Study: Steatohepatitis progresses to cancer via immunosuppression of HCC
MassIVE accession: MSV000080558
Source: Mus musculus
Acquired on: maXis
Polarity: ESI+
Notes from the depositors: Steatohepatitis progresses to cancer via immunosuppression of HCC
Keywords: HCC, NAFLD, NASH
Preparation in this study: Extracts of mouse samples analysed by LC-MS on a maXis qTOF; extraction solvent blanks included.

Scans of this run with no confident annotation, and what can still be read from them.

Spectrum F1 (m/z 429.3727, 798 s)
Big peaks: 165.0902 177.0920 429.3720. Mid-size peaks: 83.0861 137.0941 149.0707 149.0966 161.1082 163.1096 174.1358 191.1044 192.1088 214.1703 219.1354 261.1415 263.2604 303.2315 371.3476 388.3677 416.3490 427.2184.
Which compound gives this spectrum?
Ion formula C29H49O2+; adduct and structure open.

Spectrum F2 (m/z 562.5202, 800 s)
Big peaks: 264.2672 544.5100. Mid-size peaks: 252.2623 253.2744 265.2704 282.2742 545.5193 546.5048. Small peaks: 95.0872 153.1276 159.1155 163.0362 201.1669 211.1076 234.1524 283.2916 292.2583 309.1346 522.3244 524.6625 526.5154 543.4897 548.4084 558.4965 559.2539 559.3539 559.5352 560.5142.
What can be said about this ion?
Ion formula C36H68NO3+; adduct and structure open. This scan alone may not settle the call.

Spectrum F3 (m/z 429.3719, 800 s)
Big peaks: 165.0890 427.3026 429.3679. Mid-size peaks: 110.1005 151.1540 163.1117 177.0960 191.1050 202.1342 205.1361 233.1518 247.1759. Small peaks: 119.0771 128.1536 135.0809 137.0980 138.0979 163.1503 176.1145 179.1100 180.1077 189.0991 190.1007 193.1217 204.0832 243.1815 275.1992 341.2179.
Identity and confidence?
Best ion formula, uncertain: C29H49O2+.

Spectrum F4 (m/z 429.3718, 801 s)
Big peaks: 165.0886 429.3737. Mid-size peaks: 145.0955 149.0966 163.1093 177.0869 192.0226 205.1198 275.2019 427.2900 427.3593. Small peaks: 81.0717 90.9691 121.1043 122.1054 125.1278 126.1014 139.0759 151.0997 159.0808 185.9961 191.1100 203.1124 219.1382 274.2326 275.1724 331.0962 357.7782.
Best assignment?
By mass alone: 145.0955 C6H13N2O2+, 126.1014 C6H12N3+.

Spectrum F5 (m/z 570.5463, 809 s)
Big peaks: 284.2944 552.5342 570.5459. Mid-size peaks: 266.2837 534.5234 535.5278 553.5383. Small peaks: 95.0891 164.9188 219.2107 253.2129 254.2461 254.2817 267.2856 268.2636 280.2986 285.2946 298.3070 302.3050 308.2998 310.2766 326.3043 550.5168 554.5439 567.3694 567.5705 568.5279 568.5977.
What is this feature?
A weak lead: Cer 35:0;O3, C35H71NO4, [M+H]+. Estimated probability 0.51.
Fragment ions: 570.5459 precursor; 552.5342 C35H70NO3+ (H2O lost); 534.5234 C35H68NO2+ (2 H2O lost); 326.3043 C20H40NO2+; 302.3050 C18H40NO2+; 298.3070 C19H40NO+; 284.2944 C18H38NO+; 266.2837 C18H36N+; 254.2817 C17H36N+

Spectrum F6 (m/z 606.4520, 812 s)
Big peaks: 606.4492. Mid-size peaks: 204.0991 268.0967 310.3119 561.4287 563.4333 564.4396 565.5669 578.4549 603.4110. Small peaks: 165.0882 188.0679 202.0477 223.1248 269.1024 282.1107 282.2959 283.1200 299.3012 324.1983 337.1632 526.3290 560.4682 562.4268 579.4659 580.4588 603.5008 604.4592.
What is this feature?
Mass differences fit CO to 578.4549, C2H2O to 564.4396, CH3NO to 561.4287.

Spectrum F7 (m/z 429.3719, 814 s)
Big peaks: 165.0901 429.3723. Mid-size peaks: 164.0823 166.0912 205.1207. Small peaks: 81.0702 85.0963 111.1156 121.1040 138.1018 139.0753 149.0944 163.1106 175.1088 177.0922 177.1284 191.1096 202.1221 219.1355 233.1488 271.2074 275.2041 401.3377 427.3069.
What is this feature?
Likely formula C29H48O2 ([M+H]+, ion C29H49O2+). Likely class: Prenol lipids. Estimated probability 0.72.
Fragment ions: 429.3723 precursor; 219.1355 C14H19O2+; 205.1207 C13H17O2+; 165.0901 C10H13O2+; 164.0823 C10H12O2+•; 163.1106 C11H15O+; 149.0944 C10H13O+
Chance of each structure for C29H48O2 [M+H]+: Cc1c(C)c2c(c(C)c1O)C=CC(C)(CCCC(C)CCCC(C)CCCC(C)C)O2 13%; C=C(C)C(CCC(C)CCCC(C)C)CCC1(C)CCc2c(C)c(O)c(C)c(C)c2O1 3%; none of these 84%

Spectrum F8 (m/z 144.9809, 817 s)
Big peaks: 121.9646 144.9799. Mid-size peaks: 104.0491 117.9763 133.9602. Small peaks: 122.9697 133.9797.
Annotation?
Likely inorganic or metal-containing ion. Estimated probability 0.80.

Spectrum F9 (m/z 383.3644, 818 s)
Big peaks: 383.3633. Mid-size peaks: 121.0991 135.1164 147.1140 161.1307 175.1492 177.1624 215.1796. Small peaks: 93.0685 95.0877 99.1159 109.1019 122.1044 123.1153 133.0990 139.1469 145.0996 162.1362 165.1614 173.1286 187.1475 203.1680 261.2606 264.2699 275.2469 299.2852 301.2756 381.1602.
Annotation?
Best ion formula, uncertain: C28H47+. This scan alone may not settle the call.

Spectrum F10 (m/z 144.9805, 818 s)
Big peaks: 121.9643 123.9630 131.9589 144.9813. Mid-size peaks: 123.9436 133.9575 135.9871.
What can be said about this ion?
Likely inorganic or metal-containing ion. Estimated probability 0.80.

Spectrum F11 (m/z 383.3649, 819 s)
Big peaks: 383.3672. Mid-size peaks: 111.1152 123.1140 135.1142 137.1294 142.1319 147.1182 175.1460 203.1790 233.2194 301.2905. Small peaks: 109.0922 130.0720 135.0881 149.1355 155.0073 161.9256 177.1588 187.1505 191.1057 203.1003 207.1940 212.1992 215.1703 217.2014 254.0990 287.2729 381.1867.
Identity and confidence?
Best ion formula, uncertain: C28H47+. This scan alone may not settle the call.

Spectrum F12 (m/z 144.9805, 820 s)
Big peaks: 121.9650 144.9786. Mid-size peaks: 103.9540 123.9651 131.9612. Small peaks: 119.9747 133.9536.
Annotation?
Likely inorganic or metal-containing ion. Estimated probability 0.80.

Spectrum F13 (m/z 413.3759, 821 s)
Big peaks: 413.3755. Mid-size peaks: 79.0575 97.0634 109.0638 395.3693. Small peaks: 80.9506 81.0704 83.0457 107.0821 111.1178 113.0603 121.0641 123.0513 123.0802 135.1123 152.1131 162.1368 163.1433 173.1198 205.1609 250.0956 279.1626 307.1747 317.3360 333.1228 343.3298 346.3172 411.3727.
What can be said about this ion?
Ion formula C29H49O+; adduct and structure open.

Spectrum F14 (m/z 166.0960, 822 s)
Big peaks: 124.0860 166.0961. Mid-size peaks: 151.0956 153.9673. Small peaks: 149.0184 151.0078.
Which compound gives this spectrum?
Best ion formula, uncertain: C8H12N3O+. This scan alone may not settle the call. Estimated probability 0.75.
Fragment ions: 166.0961 precursor; 124.0860 C6H10N3+ (C2H2O lost)
Chance of each structure for C8H11N3O [M+H]+: N-(4,6-dimethylpyrimidin-2-yl)acetamide, CC(=O)Nc1nc(C)cc(C)n1 13%; none of these 87%

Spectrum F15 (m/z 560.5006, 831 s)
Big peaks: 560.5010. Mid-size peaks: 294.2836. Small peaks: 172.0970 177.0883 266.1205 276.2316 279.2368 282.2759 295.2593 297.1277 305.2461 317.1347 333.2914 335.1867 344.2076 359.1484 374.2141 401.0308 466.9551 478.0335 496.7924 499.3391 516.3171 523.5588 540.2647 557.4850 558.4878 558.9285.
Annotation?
Best ion formula, uncertain: C36H66NO3+. This scan alone may not settle the call.

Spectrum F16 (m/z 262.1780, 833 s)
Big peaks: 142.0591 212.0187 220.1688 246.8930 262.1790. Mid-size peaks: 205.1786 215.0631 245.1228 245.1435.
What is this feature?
Best ion formula, uncertain: C16H24NO2+. This scan alone may not settle the call.

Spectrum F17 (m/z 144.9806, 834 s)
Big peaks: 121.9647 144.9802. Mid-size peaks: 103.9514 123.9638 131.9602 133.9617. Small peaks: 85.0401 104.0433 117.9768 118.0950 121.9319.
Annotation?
Likely inorganic or metal-containing ion. Estimated probability 0.80.

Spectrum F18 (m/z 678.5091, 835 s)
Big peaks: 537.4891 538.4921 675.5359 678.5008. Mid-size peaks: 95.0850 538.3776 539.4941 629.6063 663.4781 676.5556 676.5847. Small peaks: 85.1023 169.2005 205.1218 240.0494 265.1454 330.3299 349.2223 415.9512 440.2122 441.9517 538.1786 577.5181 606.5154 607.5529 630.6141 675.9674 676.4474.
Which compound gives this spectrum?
Best ion formula, uncertain: C36H73NO8P+. This scan alone may not settle the call.

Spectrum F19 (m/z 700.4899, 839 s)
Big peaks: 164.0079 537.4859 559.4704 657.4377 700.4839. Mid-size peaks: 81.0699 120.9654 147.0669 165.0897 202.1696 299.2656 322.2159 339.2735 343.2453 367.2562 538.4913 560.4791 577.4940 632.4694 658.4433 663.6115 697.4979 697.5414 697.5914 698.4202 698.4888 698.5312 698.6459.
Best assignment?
A weak lead: PE 31:0, C36H72NO8P, [M+Na]+. Another ion of the same compound would help confirm this. Estimated probability 0.69.
Fragment ions: 700.4839 precursor; 577.4940 C33H70O5P+; 560.4791 C32H67NO4P+; 537.4859 C34H65O4+; 322.2159 C22H28NO+; 165.0897 C10H13O2+; 164.0079 C2H8NNaO4P+; 147.0669 C9H9NO+•; 81.0699 C6H9+
